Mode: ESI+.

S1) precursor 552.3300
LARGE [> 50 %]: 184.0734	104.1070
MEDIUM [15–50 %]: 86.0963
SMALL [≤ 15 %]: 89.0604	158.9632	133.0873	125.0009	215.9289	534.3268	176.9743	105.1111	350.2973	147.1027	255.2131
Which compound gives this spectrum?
A weak lead: LPC 18:2;O2, C26H50NO9P, [M+H]+. RT 229 s.
Fragment ions: m/z 86.0963 C5H12N+; m/z 89.0604 C4H9O2+; m/z 104.1070 C5H14NO+; m/z 184.0734 C5H15NO4P+

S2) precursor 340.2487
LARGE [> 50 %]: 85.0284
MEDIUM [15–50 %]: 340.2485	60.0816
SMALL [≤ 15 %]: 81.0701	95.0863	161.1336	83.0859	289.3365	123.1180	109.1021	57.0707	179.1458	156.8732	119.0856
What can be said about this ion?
Likely the lipid CAR 12:2 (C19H33NO4, [M+H]+). RT 228 s.
Fragment ions: m/z 57.0707 C4H9+; m/z 60.0816 C3H10N+; m/z 81.0701 C6H9+; m/z 83.0859 C6H11+; m/z 85.0284 C4H5O2+; m/z 95.0863 C7H11+; m/z 109.1021 C8H13+; m/z 119.0856 C9H11+; m/z 340.2485 C19H34NO4+ (precursor)

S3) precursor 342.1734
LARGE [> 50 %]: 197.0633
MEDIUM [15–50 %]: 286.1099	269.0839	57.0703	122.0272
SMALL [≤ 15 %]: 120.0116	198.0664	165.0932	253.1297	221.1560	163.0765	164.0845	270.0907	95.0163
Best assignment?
Ion C17H28NO4S+, likely [M+H]+ of C17H27NO4S; structure open. RT 233 s.
Possible structures for C17H27NO4S [M+H]+ (probability): CC(C)(C)c1cc(C(C)(C)C)c(SCC(N)C(=O)O)c(O)c1O: 0.09; CC(C)(C)c1cc(O)c(C(C)(C)C)c(SCC(N)C(=O)O)c1O (in silico): 0.03; not listed: 0.88
Fragment ions: m/z 57.0703 C4H9+; m/z 120.0116 C3H6NO2S+; m/z 122.0272 C3H8NO2S+; m/z 197.0633 C10H13O2S+; m/z 269.0839 C13H17O4S+ loss of C4H11N; m/z 286.1099 C13H20NO4S+ loss of C4H8

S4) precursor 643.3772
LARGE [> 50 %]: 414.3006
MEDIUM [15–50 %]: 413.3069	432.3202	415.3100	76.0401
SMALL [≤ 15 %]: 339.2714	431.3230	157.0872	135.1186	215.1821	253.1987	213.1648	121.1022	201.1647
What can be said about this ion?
Ion formula probably C32H55N2O11+. This ion alone may not settle the call. RT 232 s.
Fragment ions: m/z 76.0401 C2H6NO2+; m/z 201.1647 C15H21+; m/z 213.1648 C16H21+; m/z 414.3006 C26H40NO3+; m/z 415.3100 C29H39N2+

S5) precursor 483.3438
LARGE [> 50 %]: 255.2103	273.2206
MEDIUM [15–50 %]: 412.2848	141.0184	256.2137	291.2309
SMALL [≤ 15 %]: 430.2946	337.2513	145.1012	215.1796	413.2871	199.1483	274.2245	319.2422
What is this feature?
Ion formula probably C26H47N2O6+. RT 232 s.
Fragment ions: m/z 141.0184 C6H5O4+; m/z 145.1012 C11H13+; m/z 199.1483 C15H19+; m/z 215.1796 C16H23+; m/z 255.2103 C19H27+; m/z 273.2206 C19H29O+; m/z 291.2309 C19H31O2+; m/z 319.2422 C24H31+; m/z 337.2513 C24H33O+; m/z 412.2848 C26H38NO3+ loss of H9NO3; m/z 430.2946 C26H40NO4+ loss of 2 H2O + NH3

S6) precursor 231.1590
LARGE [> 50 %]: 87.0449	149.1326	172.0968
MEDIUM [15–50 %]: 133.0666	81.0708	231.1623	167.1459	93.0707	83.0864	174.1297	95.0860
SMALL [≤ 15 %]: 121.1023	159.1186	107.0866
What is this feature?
Likely Dodecanedioic acid, O=C(O)CCCCCCCCCCC(=O)O or a close isomer (C12H22O4, [M+H]+). Class: Fatty Acyls. A better scan would help confirm this. RT 230 s.
Possible structures for C12H22O4 [M+H]+ (probability): Dodecanedioic acid, O=C(O)CCCCCCCCCCC(=O)O: 0.75; not listed: 0.25
Fragment ions: m/z 81.0708 C6H9+; m/z 83.0864 C6H11+; m/z 87.0449 C4H7O2+; m/z 93.0707 C7H9+; m/z 95.0860 C7H11+; m/z 149.1326 C11H17+ loss of CH6O4

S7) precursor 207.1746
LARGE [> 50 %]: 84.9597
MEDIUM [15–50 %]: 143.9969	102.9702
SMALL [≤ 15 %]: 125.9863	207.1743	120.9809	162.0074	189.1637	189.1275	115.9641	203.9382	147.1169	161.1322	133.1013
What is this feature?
Ion formula probably C14H23O+. Possibly formed in the source. Some main peaks are unassigned, so the spectrum may be mixed. RT 231 s.

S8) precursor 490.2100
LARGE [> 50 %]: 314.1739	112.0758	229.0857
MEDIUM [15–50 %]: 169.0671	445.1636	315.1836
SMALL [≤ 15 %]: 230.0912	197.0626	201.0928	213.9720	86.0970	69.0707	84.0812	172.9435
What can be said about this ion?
Ion C25H32NO9+, likely [M+H]+ of C25H31NO9; structure open. Class: Organooxygen compounds. RT 229 s.
Possible structures for C25H31NO9 [M+H]+ (probability): COc1cc(C=CC=CC=CC(=O)N2CCCCC2)ccc1OC1OC(C(=O)O)C(O)C(O)C1O (in silico): 0.15; not listed: 0.85
Fragment ions: m/z 69.0707 C5H9+; m/z 84.0812 C5H10N+; m/z 86.0970 C5H12N+; m/z 112.0758 C6H10NO+; m/z 229.0857 C14H13O3+; m/z 314.1739 C19H24NO3+; m/z 315.1836 C19H25NO3+•

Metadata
Species: Homo sapiens
Mass spectrometer: Q Exactive
Preparation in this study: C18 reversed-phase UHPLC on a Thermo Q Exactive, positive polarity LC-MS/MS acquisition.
Material: blood plasma
Method: C18 RP-UHPLC, positive mode, Q Exactive
Title: ONR HumanStudy
Tags: Sleep
MassIVE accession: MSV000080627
